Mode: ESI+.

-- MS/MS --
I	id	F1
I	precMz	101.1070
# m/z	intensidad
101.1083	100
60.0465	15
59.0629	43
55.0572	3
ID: The ion is C5H13N2+. Elutes at 302 s.

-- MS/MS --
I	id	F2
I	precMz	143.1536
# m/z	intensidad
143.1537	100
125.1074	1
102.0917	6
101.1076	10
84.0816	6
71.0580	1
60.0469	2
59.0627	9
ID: Ion C8H19N2+, likely [M+H]+ of C8H18N2; structure open. Elutes at 247 s.

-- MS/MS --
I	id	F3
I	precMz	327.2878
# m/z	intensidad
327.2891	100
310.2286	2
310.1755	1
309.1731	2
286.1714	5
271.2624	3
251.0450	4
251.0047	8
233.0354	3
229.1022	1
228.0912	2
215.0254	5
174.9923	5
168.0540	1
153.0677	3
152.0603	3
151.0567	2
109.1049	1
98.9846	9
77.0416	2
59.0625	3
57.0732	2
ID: No annotation. Elutes at 185 s.

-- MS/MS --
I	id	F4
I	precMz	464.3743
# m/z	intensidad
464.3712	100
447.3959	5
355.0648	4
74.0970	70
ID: Tentative composition C28H50NO4+. Class: Steroids and steroid derivatives. Confidence 0.76. Elutes at 249 s.
Peak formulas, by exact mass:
  464.3712 precursor
  74.0970 C4H12N+

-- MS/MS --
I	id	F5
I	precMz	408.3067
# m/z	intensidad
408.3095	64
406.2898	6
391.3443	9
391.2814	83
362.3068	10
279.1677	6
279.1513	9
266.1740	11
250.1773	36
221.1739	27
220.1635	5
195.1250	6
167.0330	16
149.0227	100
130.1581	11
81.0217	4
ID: Ion C24H42NO4+, likely [M+NH4]+ of C24H38O4; structure open. Class: Benzene and substituted derivatives. Confidence 0.84. Elutes at 179 s.
Peak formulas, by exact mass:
  408.3095 precursor
  391.2814 C24H39O4+ loss of NH3
  362.3068 C23H40NO2+ loss of CH2O2
  266.1740 C15H24NO3+
  221.1739 C11H25O4+
  167.0330 C8H7O4+
  149.0227 C8H5O3+
Possible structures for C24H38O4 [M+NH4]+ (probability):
  Bis(2-ethylhexyl) terephthalate, CCCCC(CC)COC(=O)c1ccc(C(=O)OCC(CC)CCCC)cc1 (30%)
  bis(2-ethylhexyl) benzene-1,3-dicarboxylate, CCCCC(CC)COC(=O)c1cccc(C(=O)OCC(CC)CCCC)c1 (9%)
  dioctyl benzene-1,4-dicarboxylate, CCCCCCCCOC(=O)c1ccc(C(=O)OCCCCCCCC)cc1 (6%)
  bis(6-methylheptyl) benzene-1,3-dicarboxylate, CC(C)CCCCCOC(=O)c1cccc(C(=O)OCCCCCC(C)C)c1 (4%)
  dioctyl benzene-1,3-dicarboxylate, CCCCCCCCOC(=O)c1cccc(C(=O)OCCCCCCCC)c1 (4%)
  none of these (47%)

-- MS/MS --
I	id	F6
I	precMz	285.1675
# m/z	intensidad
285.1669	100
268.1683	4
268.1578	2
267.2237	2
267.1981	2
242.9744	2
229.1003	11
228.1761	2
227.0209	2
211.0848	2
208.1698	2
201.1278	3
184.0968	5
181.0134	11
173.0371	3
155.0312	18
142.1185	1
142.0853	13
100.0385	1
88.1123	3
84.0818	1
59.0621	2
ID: By mass alone: 88.1123 C5H14N+, 84.0818 C5H10N+. Elutes at 166 s.

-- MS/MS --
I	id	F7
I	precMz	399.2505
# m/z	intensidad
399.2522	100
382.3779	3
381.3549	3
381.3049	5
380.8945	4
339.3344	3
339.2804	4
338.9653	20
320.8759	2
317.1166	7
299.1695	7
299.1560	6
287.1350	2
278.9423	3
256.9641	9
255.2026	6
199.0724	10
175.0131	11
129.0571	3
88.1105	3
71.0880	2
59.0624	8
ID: Tentative composition C18H40O7P+. This spectrum alone may not be enough to confirm it. Elutes at 262 s.

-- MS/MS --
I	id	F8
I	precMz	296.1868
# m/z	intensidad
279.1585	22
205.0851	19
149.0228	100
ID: [M+NH4]+ of C16H22O4; probably Dibutyl phthalate, CCCCOC(=O)c1ccccc1C(=O)OCCCC or a near isomer. Class: Benzene and substituted derivatives. Confidence 0.90. Elutes at 192 s.
Peak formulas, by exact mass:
  279.1585 C16H23O4+ loss of NH3
  149.0228 C8H5O3+
Possible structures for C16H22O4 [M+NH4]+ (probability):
  Dibutyl phthalate, CCCCOC(=O)c1ccccc1C(=O)OCCCC (45%)
  Diisobutyl phthalate, CC(C)COC(=O)c1ccccc1C(=O)OCC(C)C (3%)
  none of these (52%)

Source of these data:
Material: lipid standards
Method: positive mode
Run type: standard
Study: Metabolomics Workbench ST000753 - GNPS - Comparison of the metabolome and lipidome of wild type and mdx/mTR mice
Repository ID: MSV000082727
